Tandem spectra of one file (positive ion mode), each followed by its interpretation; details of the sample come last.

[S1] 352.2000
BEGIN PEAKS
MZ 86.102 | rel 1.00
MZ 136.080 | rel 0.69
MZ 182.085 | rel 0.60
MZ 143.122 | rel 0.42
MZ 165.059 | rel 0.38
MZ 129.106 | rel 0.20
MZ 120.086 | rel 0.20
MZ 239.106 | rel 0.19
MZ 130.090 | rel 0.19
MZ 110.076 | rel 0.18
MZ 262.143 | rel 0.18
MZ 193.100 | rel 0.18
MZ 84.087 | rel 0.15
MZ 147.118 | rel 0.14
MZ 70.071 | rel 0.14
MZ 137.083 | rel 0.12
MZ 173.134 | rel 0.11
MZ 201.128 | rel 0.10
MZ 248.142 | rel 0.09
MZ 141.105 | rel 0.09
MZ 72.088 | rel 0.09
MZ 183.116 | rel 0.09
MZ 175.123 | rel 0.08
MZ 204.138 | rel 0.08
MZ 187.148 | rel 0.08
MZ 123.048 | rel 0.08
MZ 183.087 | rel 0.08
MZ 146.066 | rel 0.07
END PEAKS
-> No confident match or formula. tR 180 s.

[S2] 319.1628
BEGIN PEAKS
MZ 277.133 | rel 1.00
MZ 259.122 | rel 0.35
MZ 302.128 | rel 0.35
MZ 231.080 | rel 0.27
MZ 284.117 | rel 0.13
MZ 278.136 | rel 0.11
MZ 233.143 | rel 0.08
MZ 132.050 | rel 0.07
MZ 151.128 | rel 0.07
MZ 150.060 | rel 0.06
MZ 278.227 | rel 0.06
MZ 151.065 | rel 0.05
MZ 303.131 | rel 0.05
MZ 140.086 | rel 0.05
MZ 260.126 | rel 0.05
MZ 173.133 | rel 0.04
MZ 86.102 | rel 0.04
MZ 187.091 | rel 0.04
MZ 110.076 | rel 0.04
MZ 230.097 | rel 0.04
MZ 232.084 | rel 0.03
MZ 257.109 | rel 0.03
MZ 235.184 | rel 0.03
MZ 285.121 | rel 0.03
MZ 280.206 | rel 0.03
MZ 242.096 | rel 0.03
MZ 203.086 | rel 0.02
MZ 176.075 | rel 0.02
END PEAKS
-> Likely metal adduct ion. tR 177 s.

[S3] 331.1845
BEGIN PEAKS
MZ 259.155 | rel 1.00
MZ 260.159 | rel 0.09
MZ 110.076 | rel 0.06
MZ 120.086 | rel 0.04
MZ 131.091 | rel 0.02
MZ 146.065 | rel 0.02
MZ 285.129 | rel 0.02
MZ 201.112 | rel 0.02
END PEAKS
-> Formula candidates: C19H27N2OS+ (57% of fragment height). tR 230 s.

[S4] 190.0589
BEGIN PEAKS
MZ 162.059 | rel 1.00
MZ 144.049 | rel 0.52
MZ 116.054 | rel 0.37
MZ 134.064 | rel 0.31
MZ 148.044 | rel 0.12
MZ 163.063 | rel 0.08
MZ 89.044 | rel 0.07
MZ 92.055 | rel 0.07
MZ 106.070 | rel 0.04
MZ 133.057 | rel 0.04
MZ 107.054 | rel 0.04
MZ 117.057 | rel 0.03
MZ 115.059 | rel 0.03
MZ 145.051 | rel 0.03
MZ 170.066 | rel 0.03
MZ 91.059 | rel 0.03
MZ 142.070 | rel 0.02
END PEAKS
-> Probably not a sample metabolite as such: aluminium adduct ion, AlC10H11O2+. tR 169 s.

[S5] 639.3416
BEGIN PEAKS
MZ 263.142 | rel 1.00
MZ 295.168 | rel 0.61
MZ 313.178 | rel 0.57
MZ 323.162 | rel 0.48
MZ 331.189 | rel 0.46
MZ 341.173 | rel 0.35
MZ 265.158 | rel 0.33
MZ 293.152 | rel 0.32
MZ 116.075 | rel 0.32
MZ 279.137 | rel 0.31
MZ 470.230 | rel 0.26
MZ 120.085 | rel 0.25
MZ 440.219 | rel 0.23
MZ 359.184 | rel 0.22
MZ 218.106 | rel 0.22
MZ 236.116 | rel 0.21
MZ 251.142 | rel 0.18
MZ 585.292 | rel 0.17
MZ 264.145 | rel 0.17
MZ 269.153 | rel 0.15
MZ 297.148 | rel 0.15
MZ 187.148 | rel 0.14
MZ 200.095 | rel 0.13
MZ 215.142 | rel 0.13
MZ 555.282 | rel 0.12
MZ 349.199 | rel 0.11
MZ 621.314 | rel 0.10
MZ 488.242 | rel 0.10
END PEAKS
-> Formula candidates: C34H47N4O8+ (91% of fragment height). tR 218 s.

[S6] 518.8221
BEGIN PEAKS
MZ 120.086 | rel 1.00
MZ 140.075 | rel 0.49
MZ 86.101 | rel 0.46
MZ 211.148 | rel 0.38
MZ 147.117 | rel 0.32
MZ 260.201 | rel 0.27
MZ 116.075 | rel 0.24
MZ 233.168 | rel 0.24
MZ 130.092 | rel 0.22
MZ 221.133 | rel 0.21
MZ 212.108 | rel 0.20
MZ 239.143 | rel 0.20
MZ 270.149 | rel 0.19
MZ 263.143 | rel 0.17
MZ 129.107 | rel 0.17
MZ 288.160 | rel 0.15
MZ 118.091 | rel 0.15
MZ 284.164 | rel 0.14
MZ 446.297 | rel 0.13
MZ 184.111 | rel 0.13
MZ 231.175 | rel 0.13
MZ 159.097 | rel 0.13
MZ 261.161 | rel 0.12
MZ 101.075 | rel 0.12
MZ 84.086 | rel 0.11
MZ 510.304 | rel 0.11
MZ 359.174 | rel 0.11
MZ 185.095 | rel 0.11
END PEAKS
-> No confident match or formula. tR 231 s.

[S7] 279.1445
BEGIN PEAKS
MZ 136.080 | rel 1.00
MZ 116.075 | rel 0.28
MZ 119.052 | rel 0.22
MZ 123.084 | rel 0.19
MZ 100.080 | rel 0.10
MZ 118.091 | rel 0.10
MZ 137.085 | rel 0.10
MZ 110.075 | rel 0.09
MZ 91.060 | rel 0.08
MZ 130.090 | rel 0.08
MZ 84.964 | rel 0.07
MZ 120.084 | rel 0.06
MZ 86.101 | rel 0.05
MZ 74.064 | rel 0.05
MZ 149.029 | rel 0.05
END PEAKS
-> Ion formula probably C12H23O7+. This spectrum alone may not be enough to confirm it. Much of the strong signal is not assigned to this ion. tR 131 s.

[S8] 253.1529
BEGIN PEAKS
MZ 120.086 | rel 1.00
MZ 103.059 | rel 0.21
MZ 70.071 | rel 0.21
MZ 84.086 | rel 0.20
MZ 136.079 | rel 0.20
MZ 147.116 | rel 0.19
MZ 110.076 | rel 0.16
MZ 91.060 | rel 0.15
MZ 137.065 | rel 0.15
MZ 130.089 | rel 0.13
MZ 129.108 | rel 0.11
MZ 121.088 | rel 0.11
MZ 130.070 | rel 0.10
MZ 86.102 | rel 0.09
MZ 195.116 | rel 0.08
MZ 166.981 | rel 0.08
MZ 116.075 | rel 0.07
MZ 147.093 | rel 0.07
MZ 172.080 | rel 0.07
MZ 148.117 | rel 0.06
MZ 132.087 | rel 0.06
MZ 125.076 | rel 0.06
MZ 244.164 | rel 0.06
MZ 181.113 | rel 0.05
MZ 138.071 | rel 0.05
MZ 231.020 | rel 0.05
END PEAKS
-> Ion formula C11H22N2NaO3+; adduct and structure open. Another ion of the same compound would help confirm this. tR 147 s.

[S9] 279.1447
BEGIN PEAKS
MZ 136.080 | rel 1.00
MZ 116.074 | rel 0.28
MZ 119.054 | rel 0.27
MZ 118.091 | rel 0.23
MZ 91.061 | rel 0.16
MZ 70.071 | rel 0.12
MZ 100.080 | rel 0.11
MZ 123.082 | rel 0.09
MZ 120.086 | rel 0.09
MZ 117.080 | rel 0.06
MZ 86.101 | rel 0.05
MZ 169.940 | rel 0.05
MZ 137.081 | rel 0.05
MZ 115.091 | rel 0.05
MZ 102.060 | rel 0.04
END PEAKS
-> Ion formula probably C12H23O7+. This spectrum alone may not be enough to confirm it. Much of the strong signal is not assigned to this ion. tR 129 s.

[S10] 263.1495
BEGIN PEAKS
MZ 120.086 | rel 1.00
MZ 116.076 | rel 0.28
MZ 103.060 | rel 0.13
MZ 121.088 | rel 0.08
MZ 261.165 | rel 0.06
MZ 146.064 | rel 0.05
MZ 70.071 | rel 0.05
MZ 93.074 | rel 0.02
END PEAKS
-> Ion formula probably C12H23O6+. This spectrum alone may not be enough to confirm it. Much of the strong signal is not assigned to this ion. tR 191 s.

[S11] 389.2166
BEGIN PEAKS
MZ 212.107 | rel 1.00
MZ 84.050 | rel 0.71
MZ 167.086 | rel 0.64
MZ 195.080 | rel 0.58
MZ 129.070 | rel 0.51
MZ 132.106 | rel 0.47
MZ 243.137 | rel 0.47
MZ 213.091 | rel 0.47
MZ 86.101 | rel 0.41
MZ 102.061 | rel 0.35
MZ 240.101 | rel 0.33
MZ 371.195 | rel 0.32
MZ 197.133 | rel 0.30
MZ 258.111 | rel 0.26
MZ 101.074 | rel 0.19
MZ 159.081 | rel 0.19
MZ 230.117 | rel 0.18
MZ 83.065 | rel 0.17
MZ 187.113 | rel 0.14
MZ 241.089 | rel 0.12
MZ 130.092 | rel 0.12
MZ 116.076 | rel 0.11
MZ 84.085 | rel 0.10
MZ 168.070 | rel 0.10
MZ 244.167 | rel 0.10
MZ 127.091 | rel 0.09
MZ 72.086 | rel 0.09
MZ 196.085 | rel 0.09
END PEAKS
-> Unknown. tR 157 s.

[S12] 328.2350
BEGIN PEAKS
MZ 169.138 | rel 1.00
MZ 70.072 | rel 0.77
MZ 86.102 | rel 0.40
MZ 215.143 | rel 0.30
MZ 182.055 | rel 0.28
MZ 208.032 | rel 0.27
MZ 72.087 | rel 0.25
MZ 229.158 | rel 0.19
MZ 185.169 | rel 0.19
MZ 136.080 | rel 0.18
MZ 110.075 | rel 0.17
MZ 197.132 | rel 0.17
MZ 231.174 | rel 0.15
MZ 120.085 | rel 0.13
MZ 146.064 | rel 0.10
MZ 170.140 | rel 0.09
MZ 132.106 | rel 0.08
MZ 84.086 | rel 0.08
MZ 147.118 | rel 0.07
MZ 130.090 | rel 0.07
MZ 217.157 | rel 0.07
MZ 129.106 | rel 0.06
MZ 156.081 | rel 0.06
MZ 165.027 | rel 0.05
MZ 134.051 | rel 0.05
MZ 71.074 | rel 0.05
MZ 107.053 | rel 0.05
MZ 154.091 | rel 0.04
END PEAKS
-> Ion formula probably C14H34NO7+. This spectrum alone may not be enough to confirm it. Much of the strong signal is not assigned to this ion. tR 194 s.

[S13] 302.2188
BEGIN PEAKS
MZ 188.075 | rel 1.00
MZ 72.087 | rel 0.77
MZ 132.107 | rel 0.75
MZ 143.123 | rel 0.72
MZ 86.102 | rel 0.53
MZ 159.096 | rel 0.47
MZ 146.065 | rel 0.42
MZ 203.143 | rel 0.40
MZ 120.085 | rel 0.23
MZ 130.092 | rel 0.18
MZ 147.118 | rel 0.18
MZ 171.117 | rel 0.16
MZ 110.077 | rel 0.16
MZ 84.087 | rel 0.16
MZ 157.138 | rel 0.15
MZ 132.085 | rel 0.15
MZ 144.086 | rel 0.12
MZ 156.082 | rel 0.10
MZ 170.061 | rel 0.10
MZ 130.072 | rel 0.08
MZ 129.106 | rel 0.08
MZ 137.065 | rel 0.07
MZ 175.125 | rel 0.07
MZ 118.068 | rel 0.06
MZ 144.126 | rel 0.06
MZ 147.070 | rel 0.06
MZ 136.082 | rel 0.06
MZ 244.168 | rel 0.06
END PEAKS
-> Unassigned. tR 189 s.

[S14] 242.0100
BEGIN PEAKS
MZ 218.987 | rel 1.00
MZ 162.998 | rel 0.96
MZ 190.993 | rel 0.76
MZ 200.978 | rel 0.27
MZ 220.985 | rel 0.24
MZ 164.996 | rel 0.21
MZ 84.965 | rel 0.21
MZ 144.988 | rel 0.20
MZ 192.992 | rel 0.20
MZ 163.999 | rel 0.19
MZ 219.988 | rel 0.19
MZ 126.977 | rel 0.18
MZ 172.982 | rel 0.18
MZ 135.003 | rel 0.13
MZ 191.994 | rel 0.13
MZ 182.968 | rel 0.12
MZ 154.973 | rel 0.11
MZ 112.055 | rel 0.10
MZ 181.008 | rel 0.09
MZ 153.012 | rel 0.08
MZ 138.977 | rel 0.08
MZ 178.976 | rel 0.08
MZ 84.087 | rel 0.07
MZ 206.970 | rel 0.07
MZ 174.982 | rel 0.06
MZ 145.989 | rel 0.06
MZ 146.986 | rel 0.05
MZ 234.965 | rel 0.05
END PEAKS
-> Likely inorganic or metal-containing ion. tR 21 s.

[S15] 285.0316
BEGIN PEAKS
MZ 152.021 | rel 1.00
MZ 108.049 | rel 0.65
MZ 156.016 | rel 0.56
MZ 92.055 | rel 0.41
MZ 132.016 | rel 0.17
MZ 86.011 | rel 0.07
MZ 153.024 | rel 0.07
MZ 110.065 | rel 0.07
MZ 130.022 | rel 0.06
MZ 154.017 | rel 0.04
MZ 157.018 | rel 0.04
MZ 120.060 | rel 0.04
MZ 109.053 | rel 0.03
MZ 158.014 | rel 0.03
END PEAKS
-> Formula candidates: C7H14N2O6PS+ (92% of fragment height). tR 213 s.

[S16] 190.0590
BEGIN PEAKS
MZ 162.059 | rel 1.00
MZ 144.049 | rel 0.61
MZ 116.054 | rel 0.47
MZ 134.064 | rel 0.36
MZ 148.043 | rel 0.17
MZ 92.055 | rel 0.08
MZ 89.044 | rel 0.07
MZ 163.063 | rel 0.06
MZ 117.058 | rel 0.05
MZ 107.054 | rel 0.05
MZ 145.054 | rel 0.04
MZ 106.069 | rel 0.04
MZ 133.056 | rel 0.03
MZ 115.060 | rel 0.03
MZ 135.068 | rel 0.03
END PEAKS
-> Probably not a sample metabolite as such: aluminium adduct ion, AlC10H11O2+. tR 170 s.

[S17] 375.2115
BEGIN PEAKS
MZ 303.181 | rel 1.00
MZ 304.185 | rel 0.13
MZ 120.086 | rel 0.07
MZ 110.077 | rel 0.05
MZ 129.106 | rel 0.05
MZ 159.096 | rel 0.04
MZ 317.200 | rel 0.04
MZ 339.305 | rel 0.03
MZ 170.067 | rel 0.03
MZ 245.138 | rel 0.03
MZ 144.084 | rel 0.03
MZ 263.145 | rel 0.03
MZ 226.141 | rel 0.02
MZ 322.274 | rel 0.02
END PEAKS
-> Formula candidates: C21H31N2O2S+ (65% of fragment height). tR 240 s.

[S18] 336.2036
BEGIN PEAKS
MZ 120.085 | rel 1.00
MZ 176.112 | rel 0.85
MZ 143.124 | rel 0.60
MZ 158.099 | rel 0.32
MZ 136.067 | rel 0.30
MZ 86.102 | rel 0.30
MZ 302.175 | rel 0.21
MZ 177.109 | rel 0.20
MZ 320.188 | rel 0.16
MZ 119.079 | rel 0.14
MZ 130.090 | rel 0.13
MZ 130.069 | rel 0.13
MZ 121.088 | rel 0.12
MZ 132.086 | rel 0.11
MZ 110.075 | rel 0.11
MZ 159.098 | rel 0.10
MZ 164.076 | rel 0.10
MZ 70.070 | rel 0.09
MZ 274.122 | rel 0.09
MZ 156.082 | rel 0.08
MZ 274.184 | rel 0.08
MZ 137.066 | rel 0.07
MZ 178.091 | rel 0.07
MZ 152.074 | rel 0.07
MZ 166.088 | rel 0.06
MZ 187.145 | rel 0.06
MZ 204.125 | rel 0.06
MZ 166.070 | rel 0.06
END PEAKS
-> Unassigned. tR 217 s.

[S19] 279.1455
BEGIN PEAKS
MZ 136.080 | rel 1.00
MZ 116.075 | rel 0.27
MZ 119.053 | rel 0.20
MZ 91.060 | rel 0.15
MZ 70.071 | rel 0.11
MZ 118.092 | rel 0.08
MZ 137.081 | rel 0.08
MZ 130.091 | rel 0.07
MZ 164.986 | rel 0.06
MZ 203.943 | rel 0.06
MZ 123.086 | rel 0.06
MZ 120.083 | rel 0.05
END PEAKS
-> Ion formula probably C12H23O7+. This spectrum alone may not be enough to confirm it. Much of the strong signal is not assigned to this ion. tR 123 s.

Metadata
Source: Mus musculus
Mass spectrometer: impact
Preparation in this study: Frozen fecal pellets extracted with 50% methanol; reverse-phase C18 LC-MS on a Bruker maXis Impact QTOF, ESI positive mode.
Latitude and longitude as deposited: 32.84 N, 117.26 W
Treatment: uninfected control
Extract: 50% methanol
Health: healthy
Time: day 49 post-infection
Material: feces
Method: LC-MS C18 positive ESI, maXis Impact
Infection phase: post
Keywords: Chagas, fecal, Trypanosoma cruzi
